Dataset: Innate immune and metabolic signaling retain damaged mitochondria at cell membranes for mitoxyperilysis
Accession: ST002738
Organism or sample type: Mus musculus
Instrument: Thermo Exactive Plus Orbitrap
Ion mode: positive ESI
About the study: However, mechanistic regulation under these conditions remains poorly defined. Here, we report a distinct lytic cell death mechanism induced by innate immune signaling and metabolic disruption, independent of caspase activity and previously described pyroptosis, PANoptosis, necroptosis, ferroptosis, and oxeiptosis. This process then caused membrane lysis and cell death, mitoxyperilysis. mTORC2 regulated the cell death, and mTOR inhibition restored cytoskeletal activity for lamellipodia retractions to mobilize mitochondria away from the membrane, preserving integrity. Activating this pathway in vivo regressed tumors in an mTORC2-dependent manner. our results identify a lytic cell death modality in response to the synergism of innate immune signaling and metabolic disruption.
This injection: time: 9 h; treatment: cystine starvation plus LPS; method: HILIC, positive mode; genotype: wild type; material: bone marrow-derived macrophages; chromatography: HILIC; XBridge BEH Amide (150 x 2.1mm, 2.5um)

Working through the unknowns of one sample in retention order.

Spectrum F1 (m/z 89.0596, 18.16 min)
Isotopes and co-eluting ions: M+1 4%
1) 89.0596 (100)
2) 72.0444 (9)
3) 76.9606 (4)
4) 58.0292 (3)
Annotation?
Tentative composition C4H9O2+.

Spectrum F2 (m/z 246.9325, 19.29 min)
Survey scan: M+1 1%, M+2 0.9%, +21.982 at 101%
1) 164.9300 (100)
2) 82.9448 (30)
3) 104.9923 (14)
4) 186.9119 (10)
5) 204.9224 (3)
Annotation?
Reads as inorganic or metal-containing ion.

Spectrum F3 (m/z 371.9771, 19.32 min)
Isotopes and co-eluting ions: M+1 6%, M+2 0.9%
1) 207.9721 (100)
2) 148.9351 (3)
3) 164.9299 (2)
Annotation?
Reads as inorganic or metal-containing ion.

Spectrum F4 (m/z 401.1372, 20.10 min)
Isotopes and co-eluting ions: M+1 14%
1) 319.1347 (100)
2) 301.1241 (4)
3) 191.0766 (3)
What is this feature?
Ranked ion formulas (unconfirmed): C17H23ClFN4O4+ (score 0.72, explains 92%). The first would be C17H22ClFN4O4 as [M+H]+.

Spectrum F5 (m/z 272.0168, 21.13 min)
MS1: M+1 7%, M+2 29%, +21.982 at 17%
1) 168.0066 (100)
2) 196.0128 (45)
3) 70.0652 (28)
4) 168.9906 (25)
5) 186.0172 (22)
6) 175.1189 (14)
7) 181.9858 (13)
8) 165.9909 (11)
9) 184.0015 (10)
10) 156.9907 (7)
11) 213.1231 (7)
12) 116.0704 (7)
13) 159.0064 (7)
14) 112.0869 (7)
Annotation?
Losses from the precursor: C3H2O3 to 186.0172. Low-mass fragments fit 116.0704 C5H10NO2+, 70.0652 C4H8N+. Often a marker: 70.0652 (proline immonium); isomers are possible.

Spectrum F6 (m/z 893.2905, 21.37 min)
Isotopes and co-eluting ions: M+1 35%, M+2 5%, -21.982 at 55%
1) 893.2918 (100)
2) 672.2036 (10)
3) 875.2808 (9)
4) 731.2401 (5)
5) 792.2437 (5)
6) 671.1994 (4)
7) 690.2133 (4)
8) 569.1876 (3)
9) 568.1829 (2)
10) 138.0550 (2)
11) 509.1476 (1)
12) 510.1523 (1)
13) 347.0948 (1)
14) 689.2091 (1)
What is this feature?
The ion is C32H55NNaO26+. The selected precursor is its M+1 isotope peak.

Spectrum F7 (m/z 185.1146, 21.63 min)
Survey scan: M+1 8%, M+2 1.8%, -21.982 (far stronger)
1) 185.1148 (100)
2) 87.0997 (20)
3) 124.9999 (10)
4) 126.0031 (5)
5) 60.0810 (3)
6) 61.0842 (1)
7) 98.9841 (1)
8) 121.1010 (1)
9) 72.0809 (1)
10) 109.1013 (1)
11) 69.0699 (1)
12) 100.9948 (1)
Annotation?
Low-mass fragments fit 60.0810 C3H10N+.

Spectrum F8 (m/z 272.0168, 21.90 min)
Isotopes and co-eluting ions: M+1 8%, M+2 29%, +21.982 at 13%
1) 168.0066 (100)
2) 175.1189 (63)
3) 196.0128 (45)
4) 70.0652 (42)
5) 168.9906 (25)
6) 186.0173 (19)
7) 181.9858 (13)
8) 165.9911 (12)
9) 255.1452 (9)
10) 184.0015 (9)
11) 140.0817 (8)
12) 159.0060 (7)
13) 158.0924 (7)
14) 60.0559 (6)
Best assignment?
Losses from the precursor: C3H2O3 to 186.0173. Low-mass fragments fit 70.0652 C4H8N+. Often a marker: 70.0652 (proline immonium); isomers are possible.

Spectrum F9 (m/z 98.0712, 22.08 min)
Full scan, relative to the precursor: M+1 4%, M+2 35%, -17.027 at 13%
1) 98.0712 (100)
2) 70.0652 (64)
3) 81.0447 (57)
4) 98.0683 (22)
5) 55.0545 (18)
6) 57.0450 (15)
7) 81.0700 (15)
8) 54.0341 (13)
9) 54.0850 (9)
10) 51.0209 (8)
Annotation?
Ion C4H8N3+, likely [M+H]+ of C4H7N3; structure open.

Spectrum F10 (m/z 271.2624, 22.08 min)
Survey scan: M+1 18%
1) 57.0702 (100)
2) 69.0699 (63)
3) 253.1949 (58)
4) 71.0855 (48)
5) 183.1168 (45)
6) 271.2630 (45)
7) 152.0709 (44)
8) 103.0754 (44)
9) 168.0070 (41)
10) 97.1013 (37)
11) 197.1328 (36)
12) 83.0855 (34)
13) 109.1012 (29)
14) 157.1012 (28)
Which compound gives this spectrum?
Ion C17H35O2+, likely [M+H]+ of C17H34O2; structure open.

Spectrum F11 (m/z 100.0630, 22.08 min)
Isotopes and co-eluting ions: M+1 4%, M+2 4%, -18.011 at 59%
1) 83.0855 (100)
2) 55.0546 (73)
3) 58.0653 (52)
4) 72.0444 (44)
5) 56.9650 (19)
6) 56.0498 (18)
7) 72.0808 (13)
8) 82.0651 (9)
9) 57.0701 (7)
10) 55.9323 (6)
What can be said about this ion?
Low-mass fragments fit 72.0444 C3H6NO+, 58.0653 C3H8N+, 56.0498 C3H6N+, 55.0546 C4H7+.

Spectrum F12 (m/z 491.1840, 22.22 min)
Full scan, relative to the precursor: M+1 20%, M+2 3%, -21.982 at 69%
1) 491.1846 (100) (C18H32N2NaO12+ (precursor))
2) 329.1312 (91) (C12H22N2NaO7+)
3) 167.0791 (6) (C6H12N2NaO2+)
4) 347.0944 (3)
Annotation?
Tentative composition C18H32N2NaO12+. Another ion of the same compound would help confirm this.

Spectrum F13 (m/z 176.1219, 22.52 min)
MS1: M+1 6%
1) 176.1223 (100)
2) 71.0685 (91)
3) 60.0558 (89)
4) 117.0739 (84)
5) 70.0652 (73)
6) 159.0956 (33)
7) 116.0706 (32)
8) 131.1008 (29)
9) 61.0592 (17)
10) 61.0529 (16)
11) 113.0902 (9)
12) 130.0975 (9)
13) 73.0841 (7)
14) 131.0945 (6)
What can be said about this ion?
The ion is C6H15N4O2+. The selected precursor is its M+1 isotope peak.

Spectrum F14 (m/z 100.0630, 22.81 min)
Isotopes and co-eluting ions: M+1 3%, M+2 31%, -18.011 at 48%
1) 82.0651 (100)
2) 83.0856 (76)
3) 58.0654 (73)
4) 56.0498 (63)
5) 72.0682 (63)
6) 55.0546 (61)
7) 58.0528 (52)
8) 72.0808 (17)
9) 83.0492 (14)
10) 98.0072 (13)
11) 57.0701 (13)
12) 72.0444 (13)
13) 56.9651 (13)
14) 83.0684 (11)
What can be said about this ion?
Losses from the precursor: CO to 72.0682, C2H2O to 58.0528. Low-mass fragments fit 72.0444 C3H6NO+, 58.0654 C3H8N+, 56.0498 C3H6N+, 55.0546 C4H7+.

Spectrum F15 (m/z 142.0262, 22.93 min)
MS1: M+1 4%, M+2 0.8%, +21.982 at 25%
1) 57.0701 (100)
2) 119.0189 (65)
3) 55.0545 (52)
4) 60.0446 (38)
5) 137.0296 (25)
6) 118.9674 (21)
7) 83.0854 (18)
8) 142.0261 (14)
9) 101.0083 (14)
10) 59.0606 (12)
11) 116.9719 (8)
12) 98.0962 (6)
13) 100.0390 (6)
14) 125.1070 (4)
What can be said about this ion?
Low-mass fragments fit 60.0446 C2H6NO+.
